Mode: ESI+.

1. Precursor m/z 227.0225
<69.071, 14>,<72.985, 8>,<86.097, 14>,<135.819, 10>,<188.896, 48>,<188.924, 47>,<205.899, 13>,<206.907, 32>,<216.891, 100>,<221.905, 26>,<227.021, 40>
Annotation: Likely inorganic or metal-containing ion. tR 0.5 min.

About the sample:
Mass spectrometer: Q Exactive HF
Run type: standard
Study: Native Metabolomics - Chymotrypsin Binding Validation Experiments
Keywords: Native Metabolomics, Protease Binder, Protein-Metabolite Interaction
